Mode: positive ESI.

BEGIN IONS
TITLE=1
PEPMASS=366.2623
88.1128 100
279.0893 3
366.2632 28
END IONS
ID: Tentative composition C21H36NO4+. A better scan would help confirm this. RT 329 s.
Assigned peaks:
366.2632 = C21H36NO4+ (precursor)
88.1128 = C5H14N+

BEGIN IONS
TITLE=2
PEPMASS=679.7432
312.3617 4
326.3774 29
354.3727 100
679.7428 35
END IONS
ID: Ranked ion formulas (unconfirmed): C45H95N2O+ (93% of fragment height). Top candidate: [M+H]+ of C45H94N2O. Under C45H95N2O+: assigned ions: 354.3727 C23H48NO+, 326.3774 C22H48N+, 312.3617 C21H46N+. RT 332 s.

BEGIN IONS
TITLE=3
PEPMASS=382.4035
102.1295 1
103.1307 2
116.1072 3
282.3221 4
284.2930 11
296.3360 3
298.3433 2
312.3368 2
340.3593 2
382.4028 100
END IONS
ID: Tentative composition C25H52NO+. RT 341 s.
Ranked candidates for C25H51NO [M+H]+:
10% N-heptyloctadecanamide, CCCCCCCCCCCCCCCCCC(=O)NCCCCCCC
3% N-heptyl-16-methylheptadecanamide, CCCCCCCNC(=O)CCCCCCCCCCCCCCC(C)C
3% N-(2-methylhexan-3-yl)octadecanamide, CCCCCCCCCCCCCCCCCC(=O)NC(CCC)C(C)C
84% something else
Assigned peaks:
382.4028 = C25H52NO+ (precursor)
284.2930 = C18H38NO+ (loss of C7H14)
116.1072 = C6H14NO+

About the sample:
Source: Mus musculus
Study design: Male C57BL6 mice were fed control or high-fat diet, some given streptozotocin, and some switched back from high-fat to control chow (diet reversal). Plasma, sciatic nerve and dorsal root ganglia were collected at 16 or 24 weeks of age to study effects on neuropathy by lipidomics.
Treatment: high-fat diet
Material: dorsal root ganglia
Time: 16 weeks of age
Strain: C57BL/6
Study: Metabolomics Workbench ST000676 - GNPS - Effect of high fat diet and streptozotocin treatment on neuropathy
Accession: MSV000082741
